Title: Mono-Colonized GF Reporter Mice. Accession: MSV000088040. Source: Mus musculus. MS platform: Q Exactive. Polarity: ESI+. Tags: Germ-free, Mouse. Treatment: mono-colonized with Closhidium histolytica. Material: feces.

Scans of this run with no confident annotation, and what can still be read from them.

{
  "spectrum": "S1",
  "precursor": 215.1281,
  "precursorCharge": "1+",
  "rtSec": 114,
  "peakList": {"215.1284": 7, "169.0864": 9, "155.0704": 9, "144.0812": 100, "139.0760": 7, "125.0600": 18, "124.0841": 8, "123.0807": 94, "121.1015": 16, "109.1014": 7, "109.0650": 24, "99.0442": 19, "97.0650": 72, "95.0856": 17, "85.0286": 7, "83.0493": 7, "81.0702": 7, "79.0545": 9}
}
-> C11H19O4+; most likely C11H18O4 as [M+H]+. No structure assigned. Confidence 0.92.
Fragment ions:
  m/z 215.1284 precursor
  m/z 169.0864 C9H13O3+ (C2H6O lost)
  m/z 155.0704 C8H11O3+ (C3H8O lost)
  m/z 139.0760 C8H11O2+ (C3H8O2 lost)
  m/z 125.0600 C7H9O2+ (C4H10O2 lost)
  m/z 109.1014 C8H13+
  m/z 109.0650 C7H9O+
  m/z 99.0442 C5H7O2+
  m/z 97.0650 C6H9O+
  m/z 95.0856 C7H11+
  m/z 85.0286 C4H5O2+
  m/z 83.0493 C5H7O+
  m/z 81.0702 C6H9+
  m/z 79.0545 C6H7+

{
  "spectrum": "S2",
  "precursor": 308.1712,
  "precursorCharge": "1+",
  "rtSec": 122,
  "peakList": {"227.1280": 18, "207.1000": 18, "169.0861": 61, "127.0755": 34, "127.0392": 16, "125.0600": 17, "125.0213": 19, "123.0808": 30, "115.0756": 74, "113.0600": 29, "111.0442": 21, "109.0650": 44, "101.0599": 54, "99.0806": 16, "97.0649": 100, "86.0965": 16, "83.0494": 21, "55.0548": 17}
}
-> Tentative composition C13H26NO7+. Confidence 0.75.
Fragment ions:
  m/z 227.1280 C12H19O4+ (CH7NO3 lost)
  m/z 169.0861 C9H13O3+
  m/z 127.0755 C7H11O2+
  m/z 127.0392 C6H7O3+
  m/z 125.0600 C7H9O2+
  m/z 115.0756 C6H11O2+
  m/z 113.0600 C6H9O2+
  m/z 111.0442 C6H7O2+
  m/z 109.0650 C7H9O+
  m/z 101.0599 C5H9O2+
  m/z 99.0806 C6H11O+
  m/z 97.0649 C6H9O+
  m/z 83.0494 C5H7O+
  m/z 55.0548 C4H7+

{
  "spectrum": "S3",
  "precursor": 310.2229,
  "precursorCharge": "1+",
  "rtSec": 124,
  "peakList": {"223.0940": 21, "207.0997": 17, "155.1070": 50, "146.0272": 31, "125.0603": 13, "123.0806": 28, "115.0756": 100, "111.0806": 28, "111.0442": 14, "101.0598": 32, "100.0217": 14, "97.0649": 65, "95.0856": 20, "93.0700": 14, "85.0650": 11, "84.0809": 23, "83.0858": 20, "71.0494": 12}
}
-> Tentative composition C14H32NO6+. Confidence 0.79.
Fragment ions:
  m/z 155.1070 C9H15O2+
  m/z 125.0603 C7H9O2+
  m/z 115.0756 C6H11O2+
  m/z 111.0806 C7H11O+
  m/z 111.0442 C6H7O2+
  m/z 101.0598 C5H9O2+
  m/z 97.0649 C6H9O+
  m/z 95.0856 C7H11+
  m/z 93.0700 C7H9+
  m/z 85.0650 C5H9O+
  m/z 83.0858 C6H11+
  m/z 71.0494 C4H7O+

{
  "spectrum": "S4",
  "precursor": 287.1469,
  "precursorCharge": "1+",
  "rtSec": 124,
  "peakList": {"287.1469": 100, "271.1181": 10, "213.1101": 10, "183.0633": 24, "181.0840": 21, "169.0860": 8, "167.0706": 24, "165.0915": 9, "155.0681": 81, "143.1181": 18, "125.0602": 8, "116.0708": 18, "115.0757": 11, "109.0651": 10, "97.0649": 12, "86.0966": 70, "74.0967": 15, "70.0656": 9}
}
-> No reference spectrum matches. Candidate ion formulas, none certain: C10H19N6O4+ (92% of fragment height). Small ions: 143.1181 C7H15N2O+, 116.0708 C5H10NO2+, 115.0757 C6H11O2+, 109.0651 C7H9O+, 97.0649 C6H9O+, 86.0966 C5H12N+, 74.0967 C4H12N+, 70.0656 C4H8N+. Often a marker: 86.0966 (leucine or isoleucine immonium); isomers are possible.

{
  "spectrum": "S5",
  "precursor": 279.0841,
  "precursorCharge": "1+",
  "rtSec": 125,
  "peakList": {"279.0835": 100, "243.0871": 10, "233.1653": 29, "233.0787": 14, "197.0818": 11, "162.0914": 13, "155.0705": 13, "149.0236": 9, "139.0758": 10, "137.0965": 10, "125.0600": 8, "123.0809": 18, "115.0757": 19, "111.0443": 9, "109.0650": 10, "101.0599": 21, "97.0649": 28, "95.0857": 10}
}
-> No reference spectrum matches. Formula: undetermined. Precursor loses CH2O2 to 233.0787. Small ions: 155.0705 C8H11O3+, 125.0600 C7H9O2+, 115.0757 C6H11O2+, 111.0443 C6H7O2+, 109.0650 C7H9O+, 101.0599 C5H9O2+, 97.0649 C6H9O+, 95.0857 C7H11+.

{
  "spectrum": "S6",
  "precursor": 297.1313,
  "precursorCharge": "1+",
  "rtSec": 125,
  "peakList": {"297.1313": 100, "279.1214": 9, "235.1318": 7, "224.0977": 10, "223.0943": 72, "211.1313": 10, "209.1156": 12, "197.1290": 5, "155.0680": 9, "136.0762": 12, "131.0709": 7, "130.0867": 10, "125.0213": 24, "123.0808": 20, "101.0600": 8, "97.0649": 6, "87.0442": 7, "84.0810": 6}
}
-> C13H22NaO6+; most likely C13H22O6 as [M+Na]+. No structure assigned. Confidence 0.83.
Fragment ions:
  m/z 297.1313 precursor
  m/z 279.1214 C13H20NaO5+ (H2O lost)
  m/z 235.1318 C12H20NaO3+ (CH2O3 lost)
  m/z 223.0943 C10H16NaO4+ (C3H6O2 lost)
  m/z 211.1313 C10H20NaO3+ (C3H2O3 lost)
  m/z 209.1156 C10H18NaO3+ (C3H4O3 lost)
  m/z 155.0680 C6H12NaO3+
  m/z 131.0709 C6H11O3+
  m/z 125.0213 C4H6NaO3+
  m/z 101.0600 C5H9O2+
  m/z 97.0649 C6H9O+
  m/z 87.0442 C4H7O2+

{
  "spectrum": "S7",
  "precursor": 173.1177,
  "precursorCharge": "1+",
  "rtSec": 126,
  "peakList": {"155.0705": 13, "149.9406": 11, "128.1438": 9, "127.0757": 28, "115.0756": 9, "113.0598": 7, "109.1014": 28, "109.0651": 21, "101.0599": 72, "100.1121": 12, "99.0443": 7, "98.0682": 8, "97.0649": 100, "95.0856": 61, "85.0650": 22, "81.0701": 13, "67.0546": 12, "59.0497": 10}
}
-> C9H17O3+; most likely C9H16O3 as [M+H]+. No structure assigned. Confidence 0.87.
Fragment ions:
  m/z 127.0757 C7H11O2+ (C2H6O lost)
  m/z 115.0756 C6H11O2+ (C3H6O lost)
  m/z 113.0598 C6H9O2+ (C3H8O lost)
  m/z 109.1014 C8H13+ (CH2O2 + H2O lost)
  m/z 109.0651 C7H9O+ (C2H8O2 lost)
  m/z 101.0599 C5H9O2+ (C4H8O lost)
  m/z 99.0443 C5H7O2+ (C4H10O lost)
  m/z 97.0649 C6H9O+ (C3H8O2 lost)
  m/z 95.0856 C7H11+ (C2H6O3 lost)
  m/z 85.0650 C5H9O+ (C4H8O2 lost)
  m/z 81.0701 C6H9+ (C3H8O3 lost)
  m/z 67.0546 C5H7+
  m/z 59.0497 C3H7O+

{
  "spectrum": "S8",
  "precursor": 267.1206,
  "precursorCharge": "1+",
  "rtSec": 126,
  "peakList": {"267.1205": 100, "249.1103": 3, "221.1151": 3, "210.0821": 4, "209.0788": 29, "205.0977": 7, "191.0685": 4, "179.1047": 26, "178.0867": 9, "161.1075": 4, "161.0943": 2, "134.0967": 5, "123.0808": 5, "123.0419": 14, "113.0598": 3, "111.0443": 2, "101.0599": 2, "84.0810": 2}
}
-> C12H20NaO5+; most likely C12H20O5 as [M+Na]+. No structure assigned. Confidence 0.87.
Fragment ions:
  m/z 267.1205 precursor
  m/z 249.1103 C12H18NaO4+ (H2O lost)
  m/z 221.1151 C11H18NaO3+ (CH2O2 lost)
  m/z 209.0788 C9H14NaO4+ (C3H6O lost)
  m/z 191.0685 C9H12NaO3+ (C3H8O2 lost)
  m/z 179.1047 C9H16NaO2+ (C3H4O3 lost)
  m/z 161.0943 C9H14NaO+
  m/z 123.0419 C5H8NaO2+
  m/z 113.0598 C6H9O2+
  m/z 111.0443 C6H7O2+
  m/z 101.0599 C5H9O2+

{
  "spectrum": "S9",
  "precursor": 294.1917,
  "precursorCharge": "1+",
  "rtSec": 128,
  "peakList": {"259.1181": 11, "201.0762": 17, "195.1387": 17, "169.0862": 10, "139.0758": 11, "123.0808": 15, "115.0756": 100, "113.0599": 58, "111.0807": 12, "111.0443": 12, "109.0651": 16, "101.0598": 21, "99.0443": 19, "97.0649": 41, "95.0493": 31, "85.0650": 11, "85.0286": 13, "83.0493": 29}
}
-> Tentative composition C13H28NO6+. Confidence 0.59.
Fragment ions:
  m/z 195.1387 C12H19O2+ (CH9NO4 lost)
  m/z 139.0758 C8H11O2+
  m/z 115.0756 C6H11O2+
  m/z 113.0599 C6H9O2+
  m/z 111.0807 C7H11O+
  m/z 111.0443 C6H7O2+
  m/z 109.0651 C7H9O+
  m/z 101.0598 C5H9O2+
  m/z 99.0443 C5H7O2+
  m/z 97.0649 C6H9O+
  m/z 95.0493 C6H7O+
  m/z 85.0650 C5H9O+
  m/z 85.0286 C4H5O2+
  m/z 83.0493 C5H7O+

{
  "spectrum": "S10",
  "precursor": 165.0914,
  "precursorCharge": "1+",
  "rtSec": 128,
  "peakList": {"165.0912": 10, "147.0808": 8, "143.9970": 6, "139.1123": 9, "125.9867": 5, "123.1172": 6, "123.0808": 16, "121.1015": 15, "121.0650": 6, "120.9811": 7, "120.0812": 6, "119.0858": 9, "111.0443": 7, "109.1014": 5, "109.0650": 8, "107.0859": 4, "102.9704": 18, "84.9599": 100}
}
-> Composition C10H13O2+; not identified further. Much of the strong signal is not assigned to this ion.

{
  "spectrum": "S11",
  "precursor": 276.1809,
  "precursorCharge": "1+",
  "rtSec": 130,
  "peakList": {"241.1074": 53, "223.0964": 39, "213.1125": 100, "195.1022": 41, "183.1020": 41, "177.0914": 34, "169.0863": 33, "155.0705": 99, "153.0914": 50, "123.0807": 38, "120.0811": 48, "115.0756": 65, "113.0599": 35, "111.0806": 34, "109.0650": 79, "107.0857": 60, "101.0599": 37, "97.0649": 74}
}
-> Tentative composition C13H26NO5+. A better scan would help confirm this. Confidence 0.82.
Fragment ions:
  m/z 213.1125 C11H17O4+ (C2H9NO lost)
  m/z 195.1022 C11H15O3+ (C2H11NO2 lost)
  m/z 183.1020 C10H15O3+ (C3H11NO2 lost)
  m/z 177.0914 C11H13O2+ (C2H13NO3 lost)
  m/z 115.0756 C6H11O2+
  m/z 113.0599 C6H9O2+
  m/z 111.0806 C7H11O+
  m/z 109.0650 C7H9O+
  m/z 107.0857 C8H11+
  m/z 101.0599 C5H9O2+
  m/z 97.0649 C6H9O+

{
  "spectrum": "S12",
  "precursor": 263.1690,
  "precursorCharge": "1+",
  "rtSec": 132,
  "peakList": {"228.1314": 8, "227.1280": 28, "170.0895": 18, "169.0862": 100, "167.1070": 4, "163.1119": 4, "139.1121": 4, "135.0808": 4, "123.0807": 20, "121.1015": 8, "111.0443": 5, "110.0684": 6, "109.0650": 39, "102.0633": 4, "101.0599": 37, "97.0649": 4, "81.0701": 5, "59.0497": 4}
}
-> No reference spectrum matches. Formula: undetermined. Small ions: 101.0599 C5H9O2+.

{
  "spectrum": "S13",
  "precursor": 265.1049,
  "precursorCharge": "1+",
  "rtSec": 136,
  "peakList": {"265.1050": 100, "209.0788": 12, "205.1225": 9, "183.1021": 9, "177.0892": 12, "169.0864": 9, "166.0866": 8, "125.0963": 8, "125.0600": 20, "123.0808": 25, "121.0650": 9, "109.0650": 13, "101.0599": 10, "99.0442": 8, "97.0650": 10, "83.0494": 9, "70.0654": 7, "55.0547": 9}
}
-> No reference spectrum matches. Formula: undetermined. Small ions: 125.0963 C8H13O+, 125.0600 C7H9O2+, 121.0650 C8H9O+, 109.0650 C7H9O+, 101.0599 C5H9O2+, 99.0442 C5H7O2+, 97.0650 C6H9O+, 83.0494 C5H7O+, 70.0654 C4H8N+, 55.0547 C4H7+. Often a marker: 70.0654 (proline immonium); isomers are possible.

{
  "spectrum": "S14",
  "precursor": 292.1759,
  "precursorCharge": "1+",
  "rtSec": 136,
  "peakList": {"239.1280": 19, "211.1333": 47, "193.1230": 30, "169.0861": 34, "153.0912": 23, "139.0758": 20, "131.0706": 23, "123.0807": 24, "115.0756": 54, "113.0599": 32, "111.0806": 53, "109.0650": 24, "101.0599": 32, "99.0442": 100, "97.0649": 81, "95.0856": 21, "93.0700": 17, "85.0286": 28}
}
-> Tentative composition C13H26NO6+. Confidence 0.58.
Fragment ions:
  m/z 239.1280 C13H19O4+ (2 H2O + NH3 lost)
  m/z 211.1333 C12H19O3+ (CH7NO3 lost)
  m/z 193.1230 C12H17O2+ (CH9NO4 lost)
  m/z 153.0912 C9H13O2+
  m/z 139.0758 C8H11O2+
  m/z 131.0706 C6H11O3+
  m/z 115.0756 C6H11O2+
  m/z 113.0599 C6H9O2+
  m/z 111.0806 C7H11O+
  m/z 109.0650 C7H9O+
  m/z 101.0599 C5H9O2+
  m/z 99.0442 C5H7O2+
  m/z 97.0649 C6H9O+
  m/z 95.0856 C7H11+
  m/z 93.0700 C7H9+
  m/z 85.0286 C4H5O2+

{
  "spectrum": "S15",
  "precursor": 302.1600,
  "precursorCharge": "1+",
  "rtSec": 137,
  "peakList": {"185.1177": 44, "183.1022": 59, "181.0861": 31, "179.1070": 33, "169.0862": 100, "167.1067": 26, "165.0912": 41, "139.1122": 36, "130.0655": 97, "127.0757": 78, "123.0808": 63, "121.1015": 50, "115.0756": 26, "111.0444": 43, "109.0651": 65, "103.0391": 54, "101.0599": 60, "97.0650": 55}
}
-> Tentative composition C14H24NO6+. Confidence 0.79.
Fragment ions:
  m/z 185.1177 C10H17O3+
  m/z 183.1022 C10H15O3+
  m/z 181.0861 C10H13O3+
  m/z 179.1070 C11H15O2+
  m/z 169.0862 C9H13O3+
  m/z 167.1067 C10H15O2+
  m/z 165.0912 C10H13O2+
  m/z 139.1122 C9H15O+
  m/z 127.0757 C7H11O2+
  m/z 115.0756 C6H11O2+
  m/z 111.0444 C6H7O2+
  m/z 109.0651 C7H9O+
  m/z 103.0391 C4H7O3+
  m/z 101.0599 C5H9O2+
  m/z 97.0650 C6H9O+

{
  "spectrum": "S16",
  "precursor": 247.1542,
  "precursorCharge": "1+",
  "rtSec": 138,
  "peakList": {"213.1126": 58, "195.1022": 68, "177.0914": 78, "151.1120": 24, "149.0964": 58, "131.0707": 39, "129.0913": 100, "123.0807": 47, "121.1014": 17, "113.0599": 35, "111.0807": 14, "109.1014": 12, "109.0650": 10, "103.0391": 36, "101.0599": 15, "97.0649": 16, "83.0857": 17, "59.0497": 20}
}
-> C12H23O5+; most likely C12H22O5 as [M+H]+. No structure assigned. Confidence 0.77.
Fragment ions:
  m/z 213.1126 C11H17O4+ (CH6O lost)
  m/z 195.1022 C11H15O3+ (CH8O2 lost)
  m/z 177.0914 C11H13O2+ (CH10O3 lost)
  m/z 151.1120 C10H15O+ (C2H8O4 lost)
  m/z 149.0964 C10H13O+ (C2H10O4 lost)
  m/z 131.0707 C6H11O3+
  m/z 129.0913 C7H13O2+
  m/z 113.0599 C6H9O2+
  m/z 111.0807 C7H11O+
  m/z 109.1014 C8H13+
  m/z 109.0650 C7H9O+
  m/z 103.0391 C4H7O3+
  m/z 101.0599 C5H9O2+
  m/z 97.0649 C6H9O+
  m/z 83.0857 C6H11+
  m/z 59.0497 C3H7O+
Possible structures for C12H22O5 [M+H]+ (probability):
  CC1CCCC2(O1)OC(CCO)CC(O)C2O 0.10
  none of these 0.90

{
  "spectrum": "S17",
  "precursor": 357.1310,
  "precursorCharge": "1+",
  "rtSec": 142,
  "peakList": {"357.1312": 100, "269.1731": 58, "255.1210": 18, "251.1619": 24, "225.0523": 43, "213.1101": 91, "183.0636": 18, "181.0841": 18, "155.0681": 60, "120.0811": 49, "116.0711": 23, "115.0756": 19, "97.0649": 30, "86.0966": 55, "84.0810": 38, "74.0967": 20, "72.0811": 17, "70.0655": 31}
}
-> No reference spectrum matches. Formula: undetermined. Small ions: 120.0811 C8H10N+, 116.0711 C5H10NO2+, 115.0756 C6H11O2+, 97.0649 C6H9O+, 86.0966 C5H12N+, 84.0810 C5H10N+, 74.0967 C4H12N+, 72.0811 C4H10N+, 70.0655 C4H8N+. Often a marker: 120.0811 (phenylalanine immonium), 86.0966 (leucine or isoleucine immonium), 84.0810 (lysine or pipecolate immonium); isomers are possible.

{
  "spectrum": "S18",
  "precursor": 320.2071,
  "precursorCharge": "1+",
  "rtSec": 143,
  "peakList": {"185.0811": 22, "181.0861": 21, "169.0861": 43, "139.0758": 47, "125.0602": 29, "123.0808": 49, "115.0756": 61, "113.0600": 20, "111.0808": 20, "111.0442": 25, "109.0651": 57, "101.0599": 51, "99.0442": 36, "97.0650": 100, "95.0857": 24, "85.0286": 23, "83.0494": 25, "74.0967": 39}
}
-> Tentative composition C15H30NO6+. Another ion of the same compound would help confirm this. Confidence 0.72.
Fragment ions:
  m/z 169.0861 C9H13O3+
  m/z 139.0758 C8H11O2+
  m/z 125.0602 C7H9O2+
  m/z 115.0756 C6H11O2+
  m/z 113.0600 C6H9O2+
  m/z 111.0808 C7H11O+
  m/z 111.0442 C6H7O2+
  m/z 109.0651 C7H9O+
  m/z 101.0599 C5H9O2+
  m/z 99.0442 C5H7O2+
  m/z 97.0650 C6H9O+
  m/z 95.0857 C7H11+
  m/z 85.0286 C4H5O2+
  m/z 83.0494 C5H7O+
  m/z 74.0967 C4H12N+

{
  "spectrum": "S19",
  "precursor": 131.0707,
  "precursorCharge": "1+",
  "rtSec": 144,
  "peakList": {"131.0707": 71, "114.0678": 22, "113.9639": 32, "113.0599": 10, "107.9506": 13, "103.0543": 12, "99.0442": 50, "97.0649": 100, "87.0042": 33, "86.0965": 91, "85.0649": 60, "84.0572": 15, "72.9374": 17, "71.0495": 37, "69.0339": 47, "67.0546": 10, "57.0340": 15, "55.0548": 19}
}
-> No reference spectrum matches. Formula: undetermined. Precursor loses H2O to 113.0599, CH4O to 99.0442, CH2O2 to 85.0649, C2H4O2 to 71.0495. Small ions: 113.0599 C6H9O2+, 99.0442 C5H7O2+, 97.0649 C6H9O+, 85.0649 C5H9O+, 71.0495 C4H7O+, 69.0339 C4H5O+, 67.0546 C5H7+, 57.0340 C3H5O+, 55.0548 C4H7+.

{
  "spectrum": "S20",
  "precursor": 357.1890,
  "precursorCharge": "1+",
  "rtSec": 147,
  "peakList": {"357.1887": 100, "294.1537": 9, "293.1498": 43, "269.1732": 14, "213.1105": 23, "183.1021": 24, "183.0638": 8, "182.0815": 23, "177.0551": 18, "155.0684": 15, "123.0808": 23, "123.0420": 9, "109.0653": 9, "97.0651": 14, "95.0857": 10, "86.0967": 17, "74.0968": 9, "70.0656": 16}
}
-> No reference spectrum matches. Formula: undetermined. Small ions: 109.0653 C7H9O+, 97.0651 C6H9O+, 95.0857 C7H11+, 86.0967 C5H12N+, 74.0968 C4H12N+, 70.0656 C4H8N+. Often a marker: 86.0967 (leucine or isoleucine immonium), 70.0656 (proline immonium); isomers are possible.

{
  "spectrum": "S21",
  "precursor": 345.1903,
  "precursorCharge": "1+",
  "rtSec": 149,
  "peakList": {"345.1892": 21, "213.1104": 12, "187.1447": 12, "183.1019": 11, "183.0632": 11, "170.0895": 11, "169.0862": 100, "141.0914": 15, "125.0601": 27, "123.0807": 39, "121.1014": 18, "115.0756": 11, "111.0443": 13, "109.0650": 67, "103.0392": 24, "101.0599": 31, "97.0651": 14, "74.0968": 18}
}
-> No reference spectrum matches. Formula: undetermined. Small ions: 141.0914 C8H13O2+, 125.0601 C7H9O2+, 115.0756 C6H11O2+, 111.0443 C6H7O2+, 109.0650 C7H9O+, 103.0392 C4H7O3+, 101.0599 C5H9O2+, 97.0651 C6H9O+, 74.0968 C4H12N+.

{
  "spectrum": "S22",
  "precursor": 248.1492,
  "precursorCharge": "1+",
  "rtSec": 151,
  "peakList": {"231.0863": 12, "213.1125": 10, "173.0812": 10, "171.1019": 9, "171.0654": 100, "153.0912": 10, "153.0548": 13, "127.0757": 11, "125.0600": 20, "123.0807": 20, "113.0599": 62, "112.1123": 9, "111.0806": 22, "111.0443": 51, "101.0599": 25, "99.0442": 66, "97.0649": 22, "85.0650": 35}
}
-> C11H22NO5+; most likely C11H18O5 as [M+NH4]+. No structure assigned. A better scan would help confirm this. Confidence 0.89.
Fragment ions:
  m/z 213.1125 C11H17O4+ (H2O + NH3 lost)
  m/z 173.0812 C8H13O4+ (C3H9NO lost)
  m/z 171.1019 C9H15O3+ (C2H7NO2 lost)
  m/z 171.0654 C8H11O4+ (C3H11NO lost)
  m/z 153.0912 C9H13O2+ (C2H9NO3 lost)
  m/z 153.0548 C8H9O3+ (C3H13NO2 lost)
  m/z 127.0757 C7H11O2+
  m/z 125.0600 C7H9O2+
  m/z 113.0599 C6H9O2+
  m/z 111.0806 C7H11O+
  m/z 111.0443 C6H7O2+
  m/z 101.0599 C5H9O2+
  m/z 99.0442 C5H7O2+
  m/z 97.0649 C6H9O+
  m/z 85.0650 C5H9O+

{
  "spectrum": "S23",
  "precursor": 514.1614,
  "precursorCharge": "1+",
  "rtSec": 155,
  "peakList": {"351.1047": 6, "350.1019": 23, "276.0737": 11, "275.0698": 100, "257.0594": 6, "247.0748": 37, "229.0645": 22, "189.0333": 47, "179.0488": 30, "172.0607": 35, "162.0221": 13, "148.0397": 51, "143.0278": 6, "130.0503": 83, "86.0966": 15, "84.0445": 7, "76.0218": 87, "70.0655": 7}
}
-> Tentative composition C20H28N5O9S+. Another ion of the same compound would help confirm this. Confidence 0.63.
Fragment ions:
  m/z 350.1019 C12H20N3O7S+
  m/z 172.0607 C7H10NO4+
  m/z 162.0221 C5H8NO3S+
  m/z 148.0397 C8H6NO2+
  m/z 143.0278 C5H7N2OS+
  m/z 130.0503 C5H8NO3+
  m/z 86.0966 C5H12N+
  m/z 84.0445 C4H6NO+
  m/z 76.0218 C2H6NS+
  m/z 70.0655 C4H8N+

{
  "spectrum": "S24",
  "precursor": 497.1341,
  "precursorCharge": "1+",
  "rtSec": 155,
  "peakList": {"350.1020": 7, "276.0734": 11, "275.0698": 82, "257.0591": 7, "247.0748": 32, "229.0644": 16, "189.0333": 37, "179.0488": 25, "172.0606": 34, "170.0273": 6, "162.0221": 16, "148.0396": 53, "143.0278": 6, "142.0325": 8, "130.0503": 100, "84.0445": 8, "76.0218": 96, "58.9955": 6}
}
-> C20H25N4O9S+; most likely C20H24N4O9S as [M+H]+. No structure assigned. Likely class: Carboxylic acids and derivatives. Confidence 0.80.
Fragment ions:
  m/z 350.1020 C12H20N3O7S+
  m/z 172.0606 C7H10NO4+
  m/z 170.0273 C7H8NO2S+
  m/z 162.0221 C5H8NO3S+
  m/z 148.0396 C8H6NO2+
  m/z 143.0278 C5H7N2OS+
  m/z 142.0325 C6H8NOS+
  m/z 130.0503 C5H8NO3+
  m/z 84.0445 C4H6NO+
  m/z 76.0218 C2H6NS+
  m/z 58.9955 C2H3S+

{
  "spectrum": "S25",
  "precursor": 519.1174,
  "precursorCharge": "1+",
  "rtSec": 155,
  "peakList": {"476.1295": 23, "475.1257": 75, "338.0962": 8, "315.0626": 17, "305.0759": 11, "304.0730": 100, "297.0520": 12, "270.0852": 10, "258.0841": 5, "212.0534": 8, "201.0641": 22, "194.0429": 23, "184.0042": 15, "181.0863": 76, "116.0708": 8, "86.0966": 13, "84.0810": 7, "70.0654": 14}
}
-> C20H24N4NaO9S+; most likely C20H24N4O9S as [M+Na]+. No structure assigned. Likely class: Carboxylic acids and derivatives. Another ion of the same compound would help confirm this. Confidence 0.74.
Fragment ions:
  m/z 475.1257 C19H24N4NaO7S+ (CO2 lost)
  m/z 270.0852 C12H13N3NaO3+
  m/z 201.0641 C9H10N2NaO2+
  m/z 194.0429 C7H9NNaO4+
  m/z 181.0863 C10H13O3+
  m/z 116.0708 C5H10NO2+
  m/z 86.0966 C5H12N+
  m/z 84.0810 C5H10N+
  m/z 70.0654 C4H8N+
